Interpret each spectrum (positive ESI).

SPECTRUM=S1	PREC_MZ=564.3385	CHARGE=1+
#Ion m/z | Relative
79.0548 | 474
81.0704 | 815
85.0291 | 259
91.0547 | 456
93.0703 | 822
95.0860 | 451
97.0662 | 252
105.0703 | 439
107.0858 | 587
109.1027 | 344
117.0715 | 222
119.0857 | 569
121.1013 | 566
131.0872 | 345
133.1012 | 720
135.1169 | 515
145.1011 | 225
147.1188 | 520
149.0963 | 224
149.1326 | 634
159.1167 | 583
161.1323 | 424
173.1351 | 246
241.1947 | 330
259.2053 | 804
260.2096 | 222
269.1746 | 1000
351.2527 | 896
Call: Ion C27H50NO11+, likely [M+NH4]+ of C27H46O11; structure open. Confidence 0.80. Elutes at 4.4 min.
Annotated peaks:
79.0548 C6H7+
81.0704 C6H9+
85.0291 C4H5O2+
91.0547 C7H7+
93.0703 C7H9+
95.0860 C7H11+
105.0703 C8H9+
107.0858 C8H11+
119.0857 C9H11+
121.1013 C9H13+
133.1012 C10H13+
135.1169 C10H15+
145.1011 C11H13+
149.0963 C10H13O+
149.1326 C11H17+
159.1167 C12H15+
161.1323 C12H17+
241.1947 C18H25+
259.2053 C18H27O+
269.1746 C15H25O4+
351.2527 C21H35O4+

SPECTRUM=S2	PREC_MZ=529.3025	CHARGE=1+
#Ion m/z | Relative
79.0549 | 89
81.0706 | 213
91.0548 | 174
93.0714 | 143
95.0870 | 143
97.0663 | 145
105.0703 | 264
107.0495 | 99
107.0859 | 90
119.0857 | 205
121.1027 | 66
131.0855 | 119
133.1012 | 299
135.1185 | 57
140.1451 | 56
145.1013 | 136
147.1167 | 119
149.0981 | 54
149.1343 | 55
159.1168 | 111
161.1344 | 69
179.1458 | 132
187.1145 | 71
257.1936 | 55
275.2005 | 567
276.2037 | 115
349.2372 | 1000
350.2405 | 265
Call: Tentative composition C27H45O10+. Confidence 0.59. Elutes at 4.4 min.
Annotated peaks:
79.0549 C6H7+
81.0706 C6H9+
91.0548 C7H7+
105.0703 C8H9+
107.0495 C7H7O+
107.0859 C8H11+
119.0857 C9H11+
131.0855 C10H11+
133.1012 C10H13+
145.1013 C11H13+
147.1167 C11H15+
159.1168 C12H15+
275.2005 C18H27O2+
349.2372 C21H33O4+

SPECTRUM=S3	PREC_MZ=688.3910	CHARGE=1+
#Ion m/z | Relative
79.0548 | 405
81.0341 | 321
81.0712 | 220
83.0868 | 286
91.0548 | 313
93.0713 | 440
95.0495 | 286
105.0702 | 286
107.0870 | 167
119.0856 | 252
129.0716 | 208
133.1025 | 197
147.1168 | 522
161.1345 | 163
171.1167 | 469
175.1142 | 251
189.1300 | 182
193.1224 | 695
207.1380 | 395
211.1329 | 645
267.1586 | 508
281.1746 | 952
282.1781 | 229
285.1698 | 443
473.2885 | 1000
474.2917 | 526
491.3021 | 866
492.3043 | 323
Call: Ion formula C34H58NO13+; adduct and structure open. Confidence 0.93. Elutes at 4.4 min.
Annotated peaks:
79.0548 C6H7+
81.0341 C5H5O+
91.0548 C7H7+
95.0495 C6H7O+
105.0702 C8H9+
119.0856 C9H11+
147.1168 C11H15+
171.1167 C13H15+
193.1224 C12H17O2+
207.1380 C13H19O2+
211.1329 C12H19O3+
267.1586 C15H23O4+
281.1746 C16H25O4+
285.1698 C15H25O5+
474.2917 C20H44NO11+
491.3021 C28H43O7+

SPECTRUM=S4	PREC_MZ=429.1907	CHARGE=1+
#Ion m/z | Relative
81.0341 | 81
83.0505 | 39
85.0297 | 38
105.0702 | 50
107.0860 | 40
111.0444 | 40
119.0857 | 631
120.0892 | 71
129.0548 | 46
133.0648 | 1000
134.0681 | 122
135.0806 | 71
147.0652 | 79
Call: Tentative composition C24H29O7+. Confidence 0.88. Elutes at 4.4 min.
Annotated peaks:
81.0341 C5H5O+
105.0702 C8H9+
111.0444 C6H7O2+
119.0857 C9H11+
129.0548 C6H9O3+
133.0648 C9H9O+
135.0806 C9H11O+
147.0652 C6H11O4+

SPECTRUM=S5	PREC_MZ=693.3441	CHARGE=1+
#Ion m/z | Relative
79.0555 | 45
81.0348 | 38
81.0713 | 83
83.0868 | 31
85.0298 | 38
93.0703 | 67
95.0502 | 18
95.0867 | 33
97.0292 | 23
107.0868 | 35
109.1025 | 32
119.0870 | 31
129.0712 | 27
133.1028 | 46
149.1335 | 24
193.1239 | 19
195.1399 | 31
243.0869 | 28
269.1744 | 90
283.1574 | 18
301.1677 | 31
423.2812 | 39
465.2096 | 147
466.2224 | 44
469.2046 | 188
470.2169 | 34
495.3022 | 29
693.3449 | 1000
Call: Ion C34H54NaO13+, likely [M+Na]+ of C34H54O13; structure open. This ion alone may not settle the call. Confidence 0.82. Elutes at 4.4 min.
Annotated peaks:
93.0703 C7H9+
95.0502 C6H7O+
95.0867 C7H11+
97.0292 C5H5O2+
149.1335 C11H17+
243.0869 C11H15O6+
269.1744 C15H25O4+
465.2096 C22H34NaO9+
466.2224 C24H34O9+•
469.2046 C21H34NaO10+
470.2169 C23H34O10+•
693.3449 precursor

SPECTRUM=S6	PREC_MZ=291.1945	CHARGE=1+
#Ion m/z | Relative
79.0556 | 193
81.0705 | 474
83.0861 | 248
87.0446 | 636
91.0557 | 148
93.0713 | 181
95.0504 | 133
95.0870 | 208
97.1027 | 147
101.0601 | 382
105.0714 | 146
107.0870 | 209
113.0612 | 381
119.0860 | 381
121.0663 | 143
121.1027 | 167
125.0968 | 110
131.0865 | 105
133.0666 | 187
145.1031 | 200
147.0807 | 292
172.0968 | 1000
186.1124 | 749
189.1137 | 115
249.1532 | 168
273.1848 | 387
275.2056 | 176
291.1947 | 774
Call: Tentative composition C18H27O3+. Elutes at 4.4 min.

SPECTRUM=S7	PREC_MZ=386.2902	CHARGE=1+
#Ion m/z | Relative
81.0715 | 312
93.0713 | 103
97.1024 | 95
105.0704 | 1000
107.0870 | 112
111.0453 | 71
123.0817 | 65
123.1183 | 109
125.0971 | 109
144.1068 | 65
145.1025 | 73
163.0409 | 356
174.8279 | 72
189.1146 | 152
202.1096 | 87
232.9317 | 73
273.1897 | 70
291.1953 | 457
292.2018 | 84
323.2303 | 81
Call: [M+NH4]+ of C21H36O5; a weak lead is Carboprost, CCCCCC(C)(O)C=CC1C(O)CC(O)C1CC=CCCCC(=O)O or something close to it. A better scan would help confirm this. Confidence 0.55. Elutes at 4.5 min.
Ranked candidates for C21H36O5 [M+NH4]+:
Carboprost, CCCCCC(C)(O)C=CC1C(O)CC(O)C1CC=CCCCC(=O)O: 0.31
none of these: 0.69
Annotated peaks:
105.0704 C8H9+
123.0817 C8H11O+
125.0971 C8H13O+
145.1025 C11H13+
189.1146 C12H15NO+•
291.1953 C18H27O3+ (C3H13NO2 lost)

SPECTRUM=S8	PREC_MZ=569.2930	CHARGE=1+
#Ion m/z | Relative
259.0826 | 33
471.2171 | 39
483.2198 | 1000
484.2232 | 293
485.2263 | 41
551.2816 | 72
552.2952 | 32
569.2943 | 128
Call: Ion C27H46NaO11+, likely [M+Na]+ of C27H46O11; structure open. This ion alone may not settle the call. Confidence 0.75. Elutes at 4.4 min.
Annotated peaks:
483.2198 C22H36NaO10+ (C5H10O lost)
551.2816 C27H44NaO10+ (H2O lost)
569.2943 precursor

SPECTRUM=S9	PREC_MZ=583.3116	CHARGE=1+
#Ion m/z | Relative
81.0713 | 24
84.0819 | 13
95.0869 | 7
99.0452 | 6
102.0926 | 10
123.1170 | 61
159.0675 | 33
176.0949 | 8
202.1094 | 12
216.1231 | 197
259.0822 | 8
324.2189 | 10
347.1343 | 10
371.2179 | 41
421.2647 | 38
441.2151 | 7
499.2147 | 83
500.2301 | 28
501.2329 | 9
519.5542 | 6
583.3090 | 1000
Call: Tentative composition C28H48NaO11+. This ion alone may not settle the call. Elutes at 4.4 min.

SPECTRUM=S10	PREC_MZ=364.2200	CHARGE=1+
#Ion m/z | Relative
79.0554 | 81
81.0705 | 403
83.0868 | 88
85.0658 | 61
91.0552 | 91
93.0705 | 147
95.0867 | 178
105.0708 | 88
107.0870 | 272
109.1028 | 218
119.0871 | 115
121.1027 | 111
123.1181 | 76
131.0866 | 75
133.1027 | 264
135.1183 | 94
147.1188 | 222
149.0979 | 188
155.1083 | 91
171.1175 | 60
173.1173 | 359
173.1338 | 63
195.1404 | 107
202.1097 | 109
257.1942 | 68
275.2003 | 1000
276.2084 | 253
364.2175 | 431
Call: Fragments with one fitting formula: 105.0708 C8H9+, 93.0705 C7H9+, 81.0705 C6H9+. Elutes at 4.6 min.

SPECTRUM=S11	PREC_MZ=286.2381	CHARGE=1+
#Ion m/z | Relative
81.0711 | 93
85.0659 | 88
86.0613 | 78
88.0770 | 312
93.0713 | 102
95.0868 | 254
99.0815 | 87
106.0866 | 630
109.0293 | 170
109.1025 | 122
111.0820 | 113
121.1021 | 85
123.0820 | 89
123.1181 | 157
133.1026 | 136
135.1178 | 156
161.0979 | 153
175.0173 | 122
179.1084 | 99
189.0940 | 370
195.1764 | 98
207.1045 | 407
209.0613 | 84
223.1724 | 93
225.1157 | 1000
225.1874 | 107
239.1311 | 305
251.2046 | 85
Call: Tentative composition C16H32NO3+. Some main peaks are unassigned, so the spectrum may be mixed. Elutes at 4.6 min.

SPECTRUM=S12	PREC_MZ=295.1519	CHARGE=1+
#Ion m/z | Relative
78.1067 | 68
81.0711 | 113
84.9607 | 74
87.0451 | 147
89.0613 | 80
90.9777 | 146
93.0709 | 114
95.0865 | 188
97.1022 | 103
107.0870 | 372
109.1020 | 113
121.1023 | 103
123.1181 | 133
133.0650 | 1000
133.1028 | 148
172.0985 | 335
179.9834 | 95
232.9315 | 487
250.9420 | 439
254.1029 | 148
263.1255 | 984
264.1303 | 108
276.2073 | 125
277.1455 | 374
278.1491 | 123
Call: Precursor loses CH4O to 263.1255. Fragments with one fitting formula: 109.1020 C8H13+. Elutes at 4.5 min.

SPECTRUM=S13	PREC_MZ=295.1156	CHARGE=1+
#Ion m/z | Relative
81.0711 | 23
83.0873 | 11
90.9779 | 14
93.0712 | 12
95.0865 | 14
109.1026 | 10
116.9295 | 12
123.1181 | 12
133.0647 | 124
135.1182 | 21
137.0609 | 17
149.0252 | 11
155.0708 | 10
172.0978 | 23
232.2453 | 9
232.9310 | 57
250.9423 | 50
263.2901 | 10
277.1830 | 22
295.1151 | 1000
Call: Tentative composition C13H20NaO6+. This ion alone may not settle the call. Elutes at 4.4 min.

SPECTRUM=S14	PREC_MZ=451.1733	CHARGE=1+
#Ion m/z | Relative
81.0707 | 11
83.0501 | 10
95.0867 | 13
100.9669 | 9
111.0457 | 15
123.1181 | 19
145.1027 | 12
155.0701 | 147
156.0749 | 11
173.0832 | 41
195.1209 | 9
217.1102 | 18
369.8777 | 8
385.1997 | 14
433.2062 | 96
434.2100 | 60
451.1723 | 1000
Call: Tentative composition C24H28NaO7+. This ion alone may not settle the call. Elutes at 4.5 min.

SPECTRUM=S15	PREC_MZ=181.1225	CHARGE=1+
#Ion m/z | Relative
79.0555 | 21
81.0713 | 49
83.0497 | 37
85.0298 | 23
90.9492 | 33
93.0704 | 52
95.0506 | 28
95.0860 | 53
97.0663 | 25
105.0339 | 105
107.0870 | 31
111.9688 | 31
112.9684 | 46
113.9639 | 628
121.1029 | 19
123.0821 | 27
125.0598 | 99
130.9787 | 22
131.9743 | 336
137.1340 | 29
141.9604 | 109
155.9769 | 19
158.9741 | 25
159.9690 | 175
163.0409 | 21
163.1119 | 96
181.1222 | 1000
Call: Ion formula C11H17O2+; adduct and structure open. A better scan would help confirm this. Some main peaks are unassigned, so the spectrum may be mixed. Elutes at 4.5 min.

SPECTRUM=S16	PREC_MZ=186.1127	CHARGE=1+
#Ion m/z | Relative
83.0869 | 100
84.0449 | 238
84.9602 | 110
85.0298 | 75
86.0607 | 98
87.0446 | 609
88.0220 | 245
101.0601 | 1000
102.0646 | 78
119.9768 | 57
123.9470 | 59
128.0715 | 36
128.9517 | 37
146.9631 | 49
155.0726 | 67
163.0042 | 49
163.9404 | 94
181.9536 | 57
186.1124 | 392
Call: Tentative composition C9H16NO3+. Confidence 0.78. Elutes at 4.6 min.
Annotated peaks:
84.0449 C4H6NO+
86.0607 C4H8NO+
87.0446 C4H7O2+ (C5H9NO lost)
101.0601 C5H9O2+ (C4H7NO lost)
186.1124 precursor

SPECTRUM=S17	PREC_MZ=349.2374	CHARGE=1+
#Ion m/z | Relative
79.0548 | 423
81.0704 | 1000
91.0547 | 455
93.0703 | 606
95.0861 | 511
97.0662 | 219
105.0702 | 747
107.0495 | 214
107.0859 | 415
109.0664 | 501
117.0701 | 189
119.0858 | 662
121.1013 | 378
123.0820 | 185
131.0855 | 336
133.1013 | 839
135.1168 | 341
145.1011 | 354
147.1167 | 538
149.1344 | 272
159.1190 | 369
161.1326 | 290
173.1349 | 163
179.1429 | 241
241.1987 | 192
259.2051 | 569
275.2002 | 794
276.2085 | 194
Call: Formula candidates: C21H33O4+ 0.78. Assuming C21H33O4+: assigned ions: 275.2002 C18H27O2+, 259.2051 C18H27O+, 179.1429 C12H19O+, 161.1326 C12H17+, 147.1167 C11H15+, 145.1011 C11H13+, 135.1168 C10H15+, 133.1013 C10H13+, 131.0855 C10H11+, 121.1013 C9H13+, 119.0858 C9H11+, 117.0701 C9H9+, 107.0859 C8H11+, 107.0495 C7H7O+, 105.0702 C8H9+, 95.0861 C7H11+, 93.0703 C7H9+, 91.0547 C7H7+, 81.0704 C6H9+, 79.0548 C6H7+. Elutes at 4.4 min.

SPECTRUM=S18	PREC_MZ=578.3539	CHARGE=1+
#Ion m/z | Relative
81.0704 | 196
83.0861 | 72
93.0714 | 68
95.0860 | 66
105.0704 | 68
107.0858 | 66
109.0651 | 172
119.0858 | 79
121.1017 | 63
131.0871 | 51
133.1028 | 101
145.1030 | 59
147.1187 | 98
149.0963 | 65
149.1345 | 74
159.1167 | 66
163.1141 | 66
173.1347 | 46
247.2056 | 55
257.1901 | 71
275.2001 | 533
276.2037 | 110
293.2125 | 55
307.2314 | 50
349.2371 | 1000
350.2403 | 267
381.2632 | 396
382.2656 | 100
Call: Ion C28H52NO11+, likely [M+NH4]+ of C28H48O11; structure open. Elutes at 4.4 min.

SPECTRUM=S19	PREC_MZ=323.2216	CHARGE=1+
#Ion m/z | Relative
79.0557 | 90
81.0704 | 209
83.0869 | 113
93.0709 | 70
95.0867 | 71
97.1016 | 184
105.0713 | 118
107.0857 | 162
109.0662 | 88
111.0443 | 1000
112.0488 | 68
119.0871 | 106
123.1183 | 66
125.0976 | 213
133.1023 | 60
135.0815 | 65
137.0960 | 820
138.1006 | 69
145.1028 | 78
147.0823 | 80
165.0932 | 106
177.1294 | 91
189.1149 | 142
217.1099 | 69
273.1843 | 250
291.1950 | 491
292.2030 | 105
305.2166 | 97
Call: A weak lead: FA 18:4;O2 methyl ester, C19H30O4, [M+H]+. Confidence 0.52. Elutes at 4.5 min.
Annotated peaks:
81.0704 C6H9+
93.0709 C7H9+
95.0867 C7H11+
97.1016 C7H13+
107.0857 C8H11+
111.0443 C6H7O2+
133.1023 C10H13+
135.0815 C9H11O+
137.0960 C9H13O+
273.1843 C18H25O2+ (CH6O2 lost)
291.1950 C18H27O3+ (CH4O lost)
292.2030 C18H28O3+•

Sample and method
Sample origin: Zea mays
Instrument: Q-Exactive
Health: healthy
Method: Q-Exactive LC-MS/MS
Project: 3D-Maize I
